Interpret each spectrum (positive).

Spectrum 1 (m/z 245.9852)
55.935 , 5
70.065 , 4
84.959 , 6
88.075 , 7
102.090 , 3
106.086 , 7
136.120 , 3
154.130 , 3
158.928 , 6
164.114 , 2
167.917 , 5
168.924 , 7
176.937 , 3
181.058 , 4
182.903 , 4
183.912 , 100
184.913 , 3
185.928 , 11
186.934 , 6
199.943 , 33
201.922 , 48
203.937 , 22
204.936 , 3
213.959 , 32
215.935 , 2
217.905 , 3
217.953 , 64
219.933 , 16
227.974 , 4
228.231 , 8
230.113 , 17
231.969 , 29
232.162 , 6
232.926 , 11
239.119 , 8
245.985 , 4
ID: Reads as inorganic or metal-containing ion. RT 676 s.

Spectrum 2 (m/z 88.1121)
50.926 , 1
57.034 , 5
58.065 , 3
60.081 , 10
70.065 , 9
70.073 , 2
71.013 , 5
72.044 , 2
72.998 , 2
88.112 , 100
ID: Likely formula C5H13N ([M+H]+, ion C5H14N+). RT 676 s.

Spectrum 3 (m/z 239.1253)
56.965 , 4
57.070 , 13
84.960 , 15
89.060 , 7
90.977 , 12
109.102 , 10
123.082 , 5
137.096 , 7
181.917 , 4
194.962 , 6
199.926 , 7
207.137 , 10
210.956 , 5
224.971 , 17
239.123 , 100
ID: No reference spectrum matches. No confident formula. RT 677 s.

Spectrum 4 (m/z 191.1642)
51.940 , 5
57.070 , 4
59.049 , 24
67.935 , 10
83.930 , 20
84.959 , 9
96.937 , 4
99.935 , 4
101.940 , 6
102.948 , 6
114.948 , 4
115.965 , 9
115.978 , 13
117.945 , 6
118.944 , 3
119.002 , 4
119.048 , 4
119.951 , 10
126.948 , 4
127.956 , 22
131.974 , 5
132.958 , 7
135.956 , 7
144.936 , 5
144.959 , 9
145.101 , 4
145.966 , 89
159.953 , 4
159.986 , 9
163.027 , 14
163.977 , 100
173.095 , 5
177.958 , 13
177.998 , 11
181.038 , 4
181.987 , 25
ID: Ion formula probably C10H23O3+. This spectrum alone may not be enough to confirm it. Some main peaks are unassigned, so the spectrum may be mixed. RT 677 s.

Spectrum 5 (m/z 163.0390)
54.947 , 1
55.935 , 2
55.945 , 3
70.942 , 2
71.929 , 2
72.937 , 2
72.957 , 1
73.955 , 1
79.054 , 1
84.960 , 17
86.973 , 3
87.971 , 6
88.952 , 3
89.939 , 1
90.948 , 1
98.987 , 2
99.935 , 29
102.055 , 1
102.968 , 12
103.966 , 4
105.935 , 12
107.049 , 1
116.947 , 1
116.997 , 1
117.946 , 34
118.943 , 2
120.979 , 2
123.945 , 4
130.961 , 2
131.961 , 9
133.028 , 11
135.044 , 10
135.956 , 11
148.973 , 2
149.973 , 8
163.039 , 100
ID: Reads as inorganic or metal-containing ion. RT 677 s.

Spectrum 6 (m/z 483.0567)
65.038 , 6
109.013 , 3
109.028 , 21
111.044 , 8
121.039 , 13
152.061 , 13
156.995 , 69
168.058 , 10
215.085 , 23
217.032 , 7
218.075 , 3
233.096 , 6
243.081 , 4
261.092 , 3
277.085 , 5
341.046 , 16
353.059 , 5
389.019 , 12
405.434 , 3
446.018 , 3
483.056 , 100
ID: Tentatively O=S(=O)(c1ccc(O)cc1)c1ccc(Oc2ccc(S(=O)(=O)c3ccc(O)cc3)cc2)cc1 (C24H18O7S2, [M+H]+). Likely class: Benzene and substituted derivatives. RT 678 s.
Chance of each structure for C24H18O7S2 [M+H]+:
O=S(=O)(c1ccc(O)cc1)c1ccc(Oc2ccc(S(=O)(=O)c3ccc(O)cc3)cc2)cc1, p=0.53
O=S(=O)(c1ccc(O)cc1)c1ccccc1Oc1ccccc1S(=O)(=O)c1ccc(O)cc1, p=0.07
none of these, p=0.40
Assigned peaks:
m/z 65.038 C5H5+
m/z 109.013 C2H5O5+
m/z 109.028 C6H5O2+
m/z 111.044 C6H7O2+
m/z 152.061 C12H8+•
m/z 156.995 C6H5O3S+
m/z 215.085 C17H11+
m/z 217.032 C12H9O2S+
m/z 233.096 C17H13O+
m/z 243.081 C18H11O+
m/z 277.085 C18H13O3+
m/z 341.046 C22H13S2+
m/z 483.056 C24H19O7S2+ (precursor)

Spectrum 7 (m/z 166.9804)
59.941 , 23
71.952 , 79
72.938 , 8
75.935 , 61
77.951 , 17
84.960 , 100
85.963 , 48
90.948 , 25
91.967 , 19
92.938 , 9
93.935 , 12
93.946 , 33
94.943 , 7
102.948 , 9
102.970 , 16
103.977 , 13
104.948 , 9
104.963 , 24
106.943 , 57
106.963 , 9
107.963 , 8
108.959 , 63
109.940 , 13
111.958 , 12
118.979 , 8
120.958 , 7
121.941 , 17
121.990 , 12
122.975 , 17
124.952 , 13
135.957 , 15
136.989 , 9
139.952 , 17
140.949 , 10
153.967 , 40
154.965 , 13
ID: Reads as inorganic or metal-containing ion. RT 678 s.

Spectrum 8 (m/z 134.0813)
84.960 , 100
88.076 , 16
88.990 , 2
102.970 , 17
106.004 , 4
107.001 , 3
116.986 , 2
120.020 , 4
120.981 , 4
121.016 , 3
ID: Ion formula probably C5H12NO3+. Another ion of the same compound would help confirm this. Some main peaks are unassigned, so the spectrum may be mixed. RT 679 s.

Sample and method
Sample origin: Mus musculus
MS platform: Q Exactive HF
Material: pancreatic islets
Title: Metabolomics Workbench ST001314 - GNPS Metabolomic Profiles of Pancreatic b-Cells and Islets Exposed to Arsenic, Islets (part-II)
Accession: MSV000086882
